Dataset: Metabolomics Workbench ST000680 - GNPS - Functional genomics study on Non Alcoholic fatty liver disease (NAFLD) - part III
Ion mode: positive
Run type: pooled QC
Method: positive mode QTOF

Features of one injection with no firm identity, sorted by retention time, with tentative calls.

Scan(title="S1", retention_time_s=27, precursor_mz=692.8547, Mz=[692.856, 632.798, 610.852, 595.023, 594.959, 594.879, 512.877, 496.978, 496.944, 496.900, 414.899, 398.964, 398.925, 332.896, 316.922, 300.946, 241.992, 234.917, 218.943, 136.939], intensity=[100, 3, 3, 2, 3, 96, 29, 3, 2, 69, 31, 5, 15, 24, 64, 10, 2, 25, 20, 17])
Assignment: Likely inorganic or metal-containing ion. (p = 0.80)

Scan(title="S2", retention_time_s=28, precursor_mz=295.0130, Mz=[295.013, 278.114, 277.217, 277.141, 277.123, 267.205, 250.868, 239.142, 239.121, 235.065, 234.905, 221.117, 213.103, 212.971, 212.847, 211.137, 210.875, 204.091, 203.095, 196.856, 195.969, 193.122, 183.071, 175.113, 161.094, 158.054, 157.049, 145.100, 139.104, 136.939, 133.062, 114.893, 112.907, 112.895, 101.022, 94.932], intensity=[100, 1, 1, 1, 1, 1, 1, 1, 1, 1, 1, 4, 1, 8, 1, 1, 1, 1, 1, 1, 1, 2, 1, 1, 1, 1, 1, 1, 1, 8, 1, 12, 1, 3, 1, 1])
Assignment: Likely inorganic or metal-containing ion. This scan alone may not settle the call. (p = 0.78)

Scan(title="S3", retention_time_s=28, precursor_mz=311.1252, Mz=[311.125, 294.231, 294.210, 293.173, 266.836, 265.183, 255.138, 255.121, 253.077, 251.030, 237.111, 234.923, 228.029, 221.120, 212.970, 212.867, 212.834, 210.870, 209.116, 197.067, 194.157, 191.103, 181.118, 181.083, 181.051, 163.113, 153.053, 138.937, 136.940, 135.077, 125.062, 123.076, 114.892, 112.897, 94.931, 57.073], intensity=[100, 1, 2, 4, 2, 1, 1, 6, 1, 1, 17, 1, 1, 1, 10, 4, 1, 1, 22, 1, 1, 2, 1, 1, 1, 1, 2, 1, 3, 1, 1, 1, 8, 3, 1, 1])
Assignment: Ion formula probably C14H19N2O6+. The call may need more than this one scan. (p = 0.63).
Assigned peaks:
- 311.125: C14H19N2O6+ precursor
- 255.121: C13H19O5+
- 237.111: C13H17O4+
- 209.116: C12H17O3+
- 191.103: C7H15N2O4+
- 181.083: C5H13N2O5+

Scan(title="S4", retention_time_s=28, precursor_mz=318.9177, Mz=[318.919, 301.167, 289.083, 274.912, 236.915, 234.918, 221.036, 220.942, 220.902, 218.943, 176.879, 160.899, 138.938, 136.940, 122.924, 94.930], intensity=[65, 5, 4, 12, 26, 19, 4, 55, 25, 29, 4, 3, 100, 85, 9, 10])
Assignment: Likely inorganic or metal-containing ion. (p = 0.80)

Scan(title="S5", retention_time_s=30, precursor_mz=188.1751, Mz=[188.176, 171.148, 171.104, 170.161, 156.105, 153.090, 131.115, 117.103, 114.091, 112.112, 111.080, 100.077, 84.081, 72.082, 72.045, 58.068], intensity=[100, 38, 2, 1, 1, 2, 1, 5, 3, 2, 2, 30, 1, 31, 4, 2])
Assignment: Composition C9H22N3O+; not identified further. This scan alone may not settle the call.

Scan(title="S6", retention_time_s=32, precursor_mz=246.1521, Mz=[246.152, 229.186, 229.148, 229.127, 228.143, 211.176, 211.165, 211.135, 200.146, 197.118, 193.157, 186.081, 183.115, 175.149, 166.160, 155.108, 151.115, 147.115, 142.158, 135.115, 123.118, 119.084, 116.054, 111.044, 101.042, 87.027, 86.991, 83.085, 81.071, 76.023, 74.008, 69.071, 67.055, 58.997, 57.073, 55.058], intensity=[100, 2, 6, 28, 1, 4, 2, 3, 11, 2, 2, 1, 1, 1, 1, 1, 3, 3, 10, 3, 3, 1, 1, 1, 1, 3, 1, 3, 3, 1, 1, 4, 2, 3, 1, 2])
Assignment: Tentatively 2-octyl-1,3-thiazolidine-4-carboxylic acid, CCCCCCCCC1NC(C(=O)O)CS1 (C12H23NO2S, [M+H]+). This scan alone may not settle the call. (p = 0.62).
Assigned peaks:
- 246.152: C12H24NO2S+ precursor
- 229.127: C12H21O2S+
- 200.146: C11H22NS+
- 166.160: C11H20N+
- 142.158: C9H20N+
- 123.118: C9H15+
- 87.027: C4H7S+
- 86.991: C3H3OS+
- 83.085: C6H11+
- 81.071: C6H9+
- 67.055: C5H7+
Candidates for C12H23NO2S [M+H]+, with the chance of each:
- 2-octyl-1,3-thiazolidine-4-carboxylic acid, CCCCCCCCC1NC(C(=O)O)CS1 (0.62)
- not listed (0.38)

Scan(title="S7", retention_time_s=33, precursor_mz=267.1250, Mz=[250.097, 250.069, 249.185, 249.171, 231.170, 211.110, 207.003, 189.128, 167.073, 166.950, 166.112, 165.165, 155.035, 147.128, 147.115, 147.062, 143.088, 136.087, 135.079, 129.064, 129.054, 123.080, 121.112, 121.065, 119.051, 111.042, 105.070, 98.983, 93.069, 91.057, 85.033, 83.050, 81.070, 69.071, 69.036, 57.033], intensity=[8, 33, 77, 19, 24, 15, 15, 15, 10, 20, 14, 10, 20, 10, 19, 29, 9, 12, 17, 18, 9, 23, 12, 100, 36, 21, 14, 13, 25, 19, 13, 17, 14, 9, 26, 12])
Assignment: By mass alone: 105.070 C8H9+, 83.050 C5H7O+, 81.070 C6H9+, 57.033 C3H5O+. No formula scored well. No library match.

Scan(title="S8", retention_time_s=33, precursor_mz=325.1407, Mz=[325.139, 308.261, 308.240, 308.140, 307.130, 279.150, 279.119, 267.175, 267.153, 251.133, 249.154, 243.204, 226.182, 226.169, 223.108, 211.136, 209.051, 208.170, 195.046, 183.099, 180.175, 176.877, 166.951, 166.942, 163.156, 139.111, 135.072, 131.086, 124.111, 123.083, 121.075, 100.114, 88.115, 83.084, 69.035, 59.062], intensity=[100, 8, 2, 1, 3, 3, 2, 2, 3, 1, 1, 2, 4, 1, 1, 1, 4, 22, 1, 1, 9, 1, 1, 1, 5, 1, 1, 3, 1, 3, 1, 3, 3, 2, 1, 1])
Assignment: Precursor loses H2O to 307.130. By mass alone: 163.156 C6H19N4O+, 131.086 C10H11+, 83.084 C6H11+. No formula scored well. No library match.

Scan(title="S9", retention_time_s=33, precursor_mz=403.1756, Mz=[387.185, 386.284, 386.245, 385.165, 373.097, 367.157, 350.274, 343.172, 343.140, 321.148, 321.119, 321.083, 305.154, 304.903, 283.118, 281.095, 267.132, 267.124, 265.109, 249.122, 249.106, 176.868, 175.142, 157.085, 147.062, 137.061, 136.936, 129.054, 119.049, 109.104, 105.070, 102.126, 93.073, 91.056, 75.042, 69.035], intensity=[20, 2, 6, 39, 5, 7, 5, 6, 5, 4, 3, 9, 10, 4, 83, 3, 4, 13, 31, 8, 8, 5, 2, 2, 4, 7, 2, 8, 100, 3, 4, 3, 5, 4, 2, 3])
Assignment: Precursor loses H2O to 385.165. Formula candidates: C20H24FN4O4+ (81% of fragment height). If right, neutral C20H23FN4O4, [M+H]+. Under C20H24FN4O4+: main product ions: 385.165 C20H22FN4O3+, 367.157 C20H20FN4O2+, 343.140 C17H19N4O4+, 305.154 C18H22FO3+, 283.118 C15H15N4O2+, 249.122 C13H17N2O3+, 249.106 C18H14F+, 129.054 C6H9O3+, 119.049 C8H7O+, 91.056 C4H8FO+. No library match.

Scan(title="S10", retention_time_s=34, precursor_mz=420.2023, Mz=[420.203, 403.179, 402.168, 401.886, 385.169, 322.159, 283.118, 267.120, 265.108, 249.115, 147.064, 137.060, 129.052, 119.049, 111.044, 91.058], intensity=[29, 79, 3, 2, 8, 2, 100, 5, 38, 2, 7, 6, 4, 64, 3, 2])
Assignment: No formula scored well. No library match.

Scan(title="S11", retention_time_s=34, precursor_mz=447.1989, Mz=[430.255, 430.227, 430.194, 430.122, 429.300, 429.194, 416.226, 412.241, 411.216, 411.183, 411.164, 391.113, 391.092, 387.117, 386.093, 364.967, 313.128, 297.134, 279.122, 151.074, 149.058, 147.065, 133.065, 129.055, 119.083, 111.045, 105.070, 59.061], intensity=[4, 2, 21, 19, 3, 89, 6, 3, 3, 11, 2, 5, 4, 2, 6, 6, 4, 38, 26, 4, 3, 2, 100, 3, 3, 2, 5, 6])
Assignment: Likely formula C24H30O8 ([M+H]+, ion C24H31O8+). This scan alone may not settle the call. (p = 0.73).
Assigned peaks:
- 429.194: C24H29O7+
- 411.183: C24H27O6+
- 313.128: C15H21O7+
- 297.134: C15H21O6+
- 279.122: C15H19O5+
- 133.065: C9H9O+
- 105.070: C8H9+

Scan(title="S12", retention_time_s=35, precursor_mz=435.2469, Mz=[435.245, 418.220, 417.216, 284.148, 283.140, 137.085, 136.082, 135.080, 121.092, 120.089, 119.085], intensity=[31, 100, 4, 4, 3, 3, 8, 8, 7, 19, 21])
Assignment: Precursor loses NH3 to 418.220. By mass alone: 119.085 C9H11+. No formula scored well. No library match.

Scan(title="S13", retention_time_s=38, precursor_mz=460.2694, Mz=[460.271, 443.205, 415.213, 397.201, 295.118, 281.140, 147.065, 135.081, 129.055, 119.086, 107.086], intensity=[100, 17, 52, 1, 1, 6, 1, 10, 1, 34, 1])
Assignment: Ion formula probably C26H38NO6+. (p = 0.59).
Assigned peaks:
- 460.271: C26H38NO6+ precursor
- 415.213: C24H31O6+
- 281.140: C15H21O5+
- 135.081: C9H11O+
- 119.086: C9H11+

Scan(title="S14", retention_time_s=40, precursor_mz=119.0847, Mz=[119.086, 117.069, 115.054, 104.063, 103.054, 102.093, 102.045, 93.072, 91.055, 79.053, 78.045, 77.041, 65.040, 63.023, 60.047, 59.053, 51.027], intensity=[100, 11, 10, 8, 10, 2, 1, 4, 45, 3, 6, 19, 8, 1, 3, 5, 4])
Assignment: By mass alone: 103.054 C8H7+, 91.055 C7H7+. No formula scored well. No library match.

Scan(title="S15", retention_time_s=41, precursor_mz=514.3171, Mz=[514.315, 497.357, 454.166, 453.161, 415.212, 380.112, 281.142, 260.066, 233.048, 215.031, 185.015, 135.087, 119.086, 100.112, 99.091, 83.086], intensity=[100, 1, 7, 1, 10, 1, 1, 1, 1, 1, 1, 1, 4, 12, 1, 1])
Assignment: By mass alone: 119.086 C9H11+, 100.112 C6H14N+, 99.091 C5H11N2+, 83.086 C6H11+. No formula scored well. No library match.

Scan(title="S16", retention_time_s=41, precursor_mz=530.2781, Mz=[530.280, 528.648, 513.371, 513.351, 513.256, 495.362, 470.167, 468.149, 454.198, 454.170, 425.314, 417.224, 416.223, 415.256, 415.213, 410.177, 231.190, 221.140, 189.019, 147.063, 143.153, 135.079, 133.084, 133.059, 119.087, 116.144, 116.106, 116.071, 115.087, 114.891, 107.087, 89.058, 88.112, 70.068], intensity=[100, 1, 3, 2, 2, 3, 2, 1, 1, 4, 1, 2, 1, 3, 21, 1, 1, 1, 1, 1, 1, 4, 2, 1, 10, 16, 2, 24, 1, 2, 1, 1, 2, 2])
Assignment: By mass alone: 116.144 C7H18N+, 116.071 C5H10NO2+, 88.112 C5H14N+. No formula scored well. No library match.
